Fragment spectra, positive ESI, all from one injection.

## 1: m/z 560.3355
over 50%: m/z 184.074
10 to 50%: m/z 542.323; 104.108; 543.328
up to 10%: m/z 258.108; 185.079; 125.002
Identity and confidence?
Probably LPC 20:4;O, C28H50NO8P, as [M+H]+. (p = 0.81). Retention 325 s.
Assigned peaks: 104.108 = C5H14NO+; 184.074 = C5H15NO4P+

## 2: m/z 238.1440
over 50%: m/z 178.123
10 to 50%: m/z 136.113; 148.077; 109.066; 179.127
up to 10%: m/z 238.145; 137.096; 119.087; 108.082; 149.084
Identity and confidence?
Ion C13H20NO3+, likely [M+H]+ of C13H19NO3; structure open. (p = 0.85). Retention 291 s.
Assigned peaks: 108.082 = C7H10N+; 109.066 = C7H9O+; 136.113 = C9H14N+; 148.077 = C9H10NO+; 178.123 = C11H16NO+; 238.145 = precursor

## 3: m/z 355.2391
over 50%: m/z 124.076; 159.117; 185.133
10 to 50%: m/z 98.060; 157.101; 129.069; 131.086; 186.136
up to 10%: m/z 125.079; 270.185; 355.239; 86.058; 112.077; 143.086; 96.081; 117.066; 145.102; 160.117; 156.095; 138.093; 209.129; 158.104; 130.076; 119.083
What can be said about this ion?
Ion formula probably C22H31N2O2+. (p = 0.77). Retention 306 s.
Assigned peaks: 96.081 = C6H10N+; 98.060 = C5H8NO+; 112.077 = C6H10NO+; 117.066 = C4H9N2O2+; 119.083 = C4H11N2O2+; 124.076 = C7H10NO+; 131.086 = C10H11+; 143.086 = C11H11+; 145.102 = C11H13+; 159.117 = C12H15+; 185.133 = C14H17+; 209.129 = C11H17N2O2+; 270.185 = C18H24NO+; 355.239 = precursor

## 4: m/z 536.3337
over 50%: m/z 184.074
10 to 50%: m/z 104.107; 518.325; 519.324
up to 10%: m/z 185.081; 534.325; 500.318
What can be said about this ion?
Ion C26H51NO8P+, likely [M+H]+ of C26H50NO8P; structure open. Class: Glycerophospholipids. (p = 0.80). Retention 315 s.
Assigned peaks: 104.107 = C5H14NO+; 184.074 = C5H15NO4P+; 185.081 = C9H13O4+; 500.318 = C26H47NO6P+; 518.325 = C26H49NO7P+

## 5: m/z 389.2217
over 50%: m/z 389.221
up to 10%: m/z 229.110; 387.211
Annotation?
Ion formula probably C23H30N2NaO2+. This scan alone may not settle the call. (p = 0.78). Retention 321 s.
Assigned peaks: 229.110 = C14H15NO2+•; 389.221 = precursor

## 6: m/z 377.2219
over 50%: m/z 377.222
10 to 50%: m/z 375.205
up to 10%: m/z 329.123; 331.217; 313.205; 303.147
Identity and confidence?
Ion formula probably C24H29N2O2+. This scan alone may not settle the call. Retention 300 s.

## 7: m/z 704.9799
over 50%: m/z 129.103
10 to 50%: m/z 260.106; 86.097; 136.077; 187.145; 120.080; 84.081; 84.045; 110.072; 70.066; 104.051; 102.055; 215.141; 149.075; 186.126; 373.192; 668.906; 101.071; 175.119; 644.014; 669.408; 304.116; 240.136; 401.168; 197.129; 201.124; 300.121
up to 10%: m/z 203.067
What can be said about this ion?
By mass alone: 136.077 C8H10NO+, 129.103 C6H13N2O+, 102.055 C4H8NO2+, 101.071 C4H9N2O+, 86.097 C5H12N+, 84.081 C5H10N+, 84.045 C4H6NO+, 70.066 C4H8N+. Retention 239 s.

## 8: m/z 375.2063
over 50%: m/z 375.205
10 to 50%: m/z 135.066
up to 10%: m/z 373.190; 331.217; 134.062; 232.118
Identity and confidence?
Precursor loses CO2 to 331.217. Candidate ion formulas, none certain: C16H31N4O4S+ (score 0.12, explains 100%). Retention 280 s.

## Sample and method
Organism or sample type: Mus musculus
Mass spectrometer: impact
Preparation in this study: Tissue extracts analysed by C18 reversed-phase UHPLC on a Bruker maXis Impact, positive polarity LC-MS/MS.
Sample metadata: method: C18 RP-UHPLC positive maXis Impact; material: uterus; treatment: Candida colonization
